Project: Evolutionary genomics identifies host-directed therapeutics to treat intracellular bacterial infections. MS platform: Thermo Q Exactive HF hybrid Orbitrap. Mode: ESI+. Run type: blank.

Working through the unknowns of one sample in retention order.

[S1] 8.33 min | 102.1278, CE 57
**very strong (above 50% of base peak)** 102.1277 [C6H16N+ (precursor)]
**medium (5-20%)** 74.0967 [C4H12N+], 58.0654 [C3H8N+]
**weak (below 5%)** 52.9455, 71.9147
Which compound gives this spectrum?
C6H16N+; most likely C6H15N as [M+H]+. No structure assigned. Likely class: Organonitrogen compounds.
Chance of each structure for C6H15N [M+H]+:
- Triethylamine, CCN(CC)CC, p=0.41
- hexylamine, CCCCCCN, p=0.24
- 1,3-Dimethylbutylamine, CC(C)CC(C)N, p=0.05
- none of these, p=0.30

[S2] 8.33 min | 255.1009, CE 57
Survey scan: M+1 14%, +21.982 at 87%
**very strong (above 50% of base peak)** 147.1128 [C6H15N2O2+], 255.1002 [C8H19N2O5S+ (precursor)]
**strong (20-50%)** 207.0802 [C7H15N2O3S+], 157.1334 [C8H17N2O+], 98.0839
**medium (5-20%)** 99.0919 [C5H11N2+], 97.0759 [C5H9N2+], 128.0944, 100.0756 [C5H10NO+], 70.0653 [C4H8N+], 84.0805 [C5H10N+], 58.0656 [C3H8N+], 56.0498 [C3H6N+], 171.1244, 56.9518, 95.0490 [C6H7O+], 127.1231 [C7H15N2+], 102.0442
What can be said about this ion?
Best ion formula, uncertain: C8H19N2O5S+.
Chance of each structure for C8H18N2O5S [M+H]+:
- O=S(=O)(O)CC[N+]1([O-])CCN(CCO)CC1 (in silico), p=0.16
- none of these, p=0.84

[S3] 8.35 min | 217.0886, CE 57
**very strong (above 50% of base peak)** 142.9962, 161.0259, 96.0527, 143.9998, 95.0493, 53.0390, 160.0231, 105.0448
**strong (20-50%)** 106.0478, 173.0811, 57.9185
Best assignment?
Probably not a sample metabolite as such: magnesium adduct ion, MgC4H16N3O4Na+.

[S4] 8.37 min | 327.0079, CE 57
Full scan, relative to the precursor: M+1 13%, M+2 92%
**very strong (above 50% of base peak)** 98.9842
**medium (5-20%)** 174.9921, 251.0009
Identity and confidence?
Best ion formula, uncertain: C9H19Cl3O4P+.
Chance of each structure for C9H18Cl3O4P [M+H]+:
- Tris(1-chloro-2-propyl)phosphate, CC(CCl)OP(=O)(OC(C)CCl)OC(C)CCl, p=0.30
- Tris(2-chloropropyl) phosphate, CC(Cl)COP(=O)(OCC(C)Cl)OCC(C)Cl, p=0.04
- none of these, p=0.66

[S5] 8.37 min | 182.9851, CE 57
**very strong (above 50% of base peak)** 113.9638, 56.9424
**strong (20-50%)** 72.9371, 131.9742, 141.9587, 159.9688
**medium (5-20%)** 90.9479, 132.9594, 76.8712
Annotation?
Reads as inorganic or metal-containing ion.

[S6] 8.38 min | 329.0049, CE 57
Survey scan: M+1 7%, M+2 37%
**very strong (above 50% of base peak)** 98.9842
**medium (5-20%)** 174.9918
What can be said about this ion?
Best ion formula, uncertain: C9H19Cl3O4P+. What was isolated is the M+2 isotope of that ion.

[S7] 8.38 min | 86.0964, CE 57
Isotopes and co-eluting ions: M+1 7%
**very strong (above 50% of base peak)** 86.0965 [C5H12N+ (precursor)]
**medium (5-20%)** 58.0653 [C3H8N+], 83.9871
What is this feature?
C5H12N+; most likely C5H11N as [M+H]+. No structure assigned. This scan alone may not settle the call.
Chance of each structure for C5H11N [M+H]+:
- Piperidine, C1CCNCC1, p=0.32
- none of these, p=0.68

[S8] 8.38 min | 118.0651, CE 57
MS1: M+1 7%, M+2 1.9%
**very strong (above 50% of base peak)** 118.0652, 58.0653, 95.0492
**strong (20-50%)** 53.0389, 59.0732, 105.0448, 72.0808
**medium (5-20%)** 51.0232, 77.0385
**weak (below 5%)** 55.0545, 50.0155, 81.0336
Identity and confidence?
Composition C8H8N+; not identified further.

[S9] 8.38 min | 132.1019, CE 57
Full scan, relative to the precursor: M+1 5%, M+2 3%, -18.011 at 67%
**very strong (above 50% of base peak)** 86.0965 [C5H12N+]
**medium (5-20%)** 106.0392, 122.8607, 117.9802
What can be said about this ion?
C6H14NO2+; most likely C6H13NO2 as [M+H]+. No structure assigned.
Chance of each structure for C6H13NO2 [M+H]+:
- Isoleucine, CCC(C)C(N)C(=O)O, p=0.30
- Leucine, CC(C)CC(N)C(=O)O, p=0.04
- none of these, p=0.66

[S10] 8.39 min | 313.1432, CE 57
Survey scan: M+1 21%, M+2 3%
**very strong (above 50% of base peak)** 91.0543 [C7H7+]
**strong (20-50%)** 149.0234 [C8H5O3+]
**medium (5-20%)** 65.0387 [C5H5+]
Which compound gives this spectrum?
[M+H]+ of C19H20O4; probably Benzyl butyl phthalate, CCCCOC(=O)c1ccccc1C(=O)OCc1ccccc1 or a near isomer.
Chance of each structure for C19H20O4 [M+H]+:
- Benzyl butyl phthalate, CCCCOC(=O)c1ccccc1C(=O)OCc1ccccc1, p=0.85
- none of these, p=0.15

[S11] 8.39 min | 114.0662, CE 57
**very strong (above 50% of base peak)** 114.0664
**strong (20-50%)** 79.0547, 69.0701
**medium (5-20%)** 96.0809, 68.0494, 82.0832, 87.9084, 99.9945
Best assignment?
Best ion formula, uncertain: C4H8N3O+. The spectrum may be mixed.

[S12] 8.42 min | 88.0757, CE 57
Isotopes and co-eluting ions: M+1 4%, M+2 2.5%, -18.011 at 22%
**very strong (above 50% of base peak)** 88.0757 [C4H10NO+ (precursor)]
**strong (20-50%)** 70.0652 [C4H8N+]
**weak (below 5%)** 51.9211, 56.0338
Which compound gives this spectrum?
C4H10NO+; most likely C4H9NO as [M+H]+. No structure assigned.
Chance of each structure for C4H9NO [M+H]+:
- 2-(1-Aziridinyl)ethanol, OCCN1CC1, p=0.05
- (1-methylaziridin-2-yl)methanol, CN1CC1CO, p=0.05
- 1-(methylamino)prop-2-en-1-ol, C=CC(O)NC, p=0.04
- 2-aminobut-3-en-2-ol, C=CC(C)(N)O, p=0.03
- none of these, p=0.83

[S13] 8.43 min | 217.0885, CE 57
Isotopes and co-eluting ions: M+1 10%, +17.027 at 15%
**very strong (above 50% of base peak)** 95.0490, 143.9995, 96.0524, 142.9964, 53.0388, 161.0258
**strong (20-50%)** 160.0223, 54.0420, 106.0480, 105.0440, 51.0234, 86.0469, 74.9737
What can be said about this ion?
Probably not a sample metabolite as such: magnesium adduct ion, MgC4H16N3O4Na+.

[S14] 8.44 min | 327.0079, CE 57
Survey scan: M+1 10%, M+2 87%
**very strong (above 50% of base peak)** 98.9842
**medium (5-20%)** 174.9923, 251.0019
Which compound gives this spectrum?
Best ion formula, uncertain: C9H19Cl3O4P+.
Chance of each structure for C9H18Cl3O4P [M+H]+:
- Tris(2-chloropropyl) phosphate, CC(Cl)COP(=O)(OCC(C)Cl)OCC(C)Cl, p=0.39
- Tris(1-chloro-2-propyl)phosphate, CC(CCl)OP(=O)(OC(C)CCl)OC(C)CCl, p=0.17
- bis(1-chloropropan-2-yl) 2-chloropropyl phosphate, CC(Cl)COP(=O)(OC(C)CCl)OC(C)CCl, p=0.06
- 1-chloropropan-2-yl bis(2-chloropropyl) phosphate, CC(Cl)COP(=O)(OCC(C)Cl)OC(C)CCl, p=0.04
- Tris(3-chloropropyl) phosphate, O=P(OCCCCl)(OCCCCl)OCCCCl, p=0.04
- none of these, p=0.30

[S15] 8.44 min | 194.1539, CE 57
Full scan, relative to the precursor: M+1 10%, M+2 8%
**very strong (above 50% of base peak)** 194.1540 [C12H20NO+ (precursor)]
**weak (below 5%)** 67.0543 [C5H7+], 81.0699 [C6H9+], 70.0652 [C4H8N+], 79.0542 [C6H7+], 98.0600 [C5H8NO+], 91.0541 [C7H7+], 55.0180 [C3H3O+], 93.0698 [C7H9+], 95.0853 [C7H11+], 84.0443 [C4H6NO+], 135.0438, 55.0544 [C4H7+], 84.0805 [C5H10N+], 95.0489 [C6H7O+], 56.0497 [C3H6N+], 107.0491 [C7H7O+], 124.0752 [C7H10NO+], 69.0698 [C5H9+], 98.0965 [C6H12N+], 120.1635, 109.0654 [C7H9O+], 107.0856 [C8H11+], 53.0388 [C4H5+]
Which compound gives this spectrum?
C12H20NO+; most likely C12H19NO as [M+H]+. No structure assigned.
Chance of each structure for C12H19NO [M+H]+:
- 1-azatricyclo[7.3.1.05,13]tridecan-2-one, O=C1CCC2CCCC3CCCN1C32, p=0.15
- 4-methyl-9-azatricyclo[7.3.0.03,5]dodecan-8-one, CC1C2CCC(=O)N3CCCC3CC12, p=0.06
- C=CCC1CCCC(=O)N2CCCC12, p=0.05
- none of these, p=0.74
